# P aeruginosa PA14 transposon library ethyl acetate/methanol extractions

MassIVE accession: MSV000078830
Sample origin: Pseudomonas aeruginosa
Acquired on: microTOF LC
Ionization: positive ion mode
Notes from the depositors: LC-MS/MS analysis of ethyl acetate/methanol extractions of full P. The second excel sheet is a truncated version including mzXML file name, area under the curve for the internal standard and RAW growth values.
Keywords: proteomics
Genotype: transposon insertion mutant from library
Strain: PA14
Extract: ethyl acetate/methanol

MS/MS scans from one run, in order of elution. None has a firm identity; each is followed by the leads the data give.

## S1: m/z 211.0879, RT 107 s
107.058 = 6%, 121.075 = 6%,
127.117 = 6%, 128.039 = 8%,
150.043 = 9%, 152.041 = 6%,
154.071 = 7%, 167.069 = 9%,
168.068 = 75%, 183.094 = 16% <C12H11N2+ (loss of CO)>,
192.072 = 7%, 196.056 = 21%,
197.068 = 23%, 211.088 = 100% <C13H11N2O+ (precursor)>
Interpretation: Likely formula C13H10N2O ([M+H]+, ion C13H11N2O+). (p = 0.85).
Possible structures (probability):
  Pyocyanin, C[n+]1c2ccccc2nc2c([O-])cccc21 as [M+H]+: 0.33
  C[n+]1c2ccccc2nc2cc(O)ccc21 as [M]+: 0.06
  not listed: 0.61

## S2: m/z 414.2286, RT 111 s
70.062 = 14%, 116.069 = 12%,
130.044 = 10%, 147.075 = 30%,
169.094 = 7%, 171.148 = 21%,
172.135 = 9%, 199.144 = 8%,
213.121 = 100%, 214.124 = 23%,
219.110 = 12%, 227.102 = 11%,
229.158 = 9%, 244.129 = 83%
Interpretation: Ion formula probably C24H32NO5+. Another ion of the same compound would help confirm this. Some main peaks are unassigned, so the spectrum may be mixed.

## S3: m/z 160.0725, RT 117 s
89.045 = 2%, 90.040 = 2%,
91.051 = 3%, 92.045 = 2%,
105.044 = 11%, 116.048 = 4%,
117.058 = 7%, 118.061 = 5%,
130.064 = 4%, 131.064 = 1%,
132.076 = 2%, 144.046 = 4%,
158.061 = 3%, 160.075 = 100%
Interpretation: Ion formula probably C8H11NNaO+. A better scan would help confirm this.

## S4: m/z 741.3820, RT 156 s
155.081 = 57% <C7H11N2O2+>, 183.150 = 43% <C10H19N2O+>,
188.144 = 25% <C13H18N+>, 217.131 = 21%,
230.113 = 100% <C9H16N3O4+>, 240.171 = 20% <C12H22N3O2+>,
245.122 = 21%, 252.130 = 20% <C7H18N5O5+>,
337.222 = 40%, 365.215 = 36%,
484.288 = 42%, 485.303 = 24%,
512.286 = 83%, 513.309 = 22%
Interpretation: Ion formula probably C37H53N6O10+. Another ion of the same compound would help confirm this. (p = 0.63)

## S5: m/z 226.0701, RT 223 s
101.950 = 8%, 104.045 = 5%,
153.056 = 10% <C8H9O3+ (loss of C2H3NO2)>, 154.044 = 9%,
171.047 = 6%, 179.057 = 51%,
180.067 = 100% <C9H10NO3+ (loss of CH2O2)>, 181.074 = 18%,
184.062 = 11% <C8H10NO4+ (loss of C2H2O)>, 185.052 = 7%,
197.069 = 6%, 200.944 = 6%,
207.051 = 34%, 212.051 = 12%
Interpretation: Ion formula probably C10H12NO5+. (p = 0.50)

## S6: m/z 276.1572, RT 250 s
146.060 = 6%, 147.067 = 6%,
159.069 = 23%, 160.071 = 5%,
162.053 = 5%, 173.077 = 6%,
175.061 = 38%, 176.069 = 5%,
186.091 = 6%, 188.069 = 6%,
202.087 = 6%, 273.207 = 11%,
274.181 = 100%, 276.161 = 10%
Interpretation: Likely formula C16H21NO3 ([M+H]+, ion C16H22NO3+). Some main peaks are unassigned, so the spectrum may be mixed.

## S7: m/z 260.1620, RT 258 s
146.061 = 7% <C9H8NO+ (loss of C7H14O)>, 147.065 = 13%,
174.055 = 2% <C10H8NO2+ (loss of C6H14)>, 175.062 = 55%,
176.067 = 7%, 186.056 = 23%,
187.057 = 3%, 188.070 = 8% <C11H10NO2+ (loss of C5H12)>,
189.073 = 3%, 200.070 = 4%,
202.087 = 5% <C12H12NO2+ (loss of C4H10)>, 258.152 = 20%,
260.165 = 100% <C16H22NO2+ (precursor)>
Interpretation: Likely formula C16H21NO2 ([M+H]+, ion C16H22NO2+). (p = 0.79).
Possible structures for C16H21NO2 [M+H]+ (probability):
  2-heptyl-3-hydroxy-4(1H)-Quinolone, CCCCCCCc1nc2ccccc2c(O)c1O: 0.18
  not listed: 0.82

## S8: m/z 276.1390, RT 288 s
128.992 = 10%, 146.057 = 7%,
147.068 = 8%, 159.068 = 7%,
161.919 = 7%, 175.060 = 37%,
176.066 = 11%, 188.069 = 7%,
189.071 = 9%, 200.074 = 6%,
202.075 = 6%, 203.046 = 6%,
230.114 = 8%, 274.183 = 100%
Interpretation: Reads as calcium adduct ion (CaC12H27NOCl+). (p = 0.61)

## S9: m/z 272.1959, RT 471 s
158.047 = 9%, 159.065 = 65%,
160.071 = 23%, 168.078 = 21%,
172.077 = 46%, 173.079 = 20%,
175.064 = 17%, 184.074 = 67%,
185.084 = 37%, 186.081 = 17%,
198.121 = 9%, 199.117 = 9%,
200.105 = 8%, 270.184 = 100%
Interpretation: Reads as magnesium adduct ion (MgC13H27N3Na+). A better scan would help confirm this. (p = 0.51)
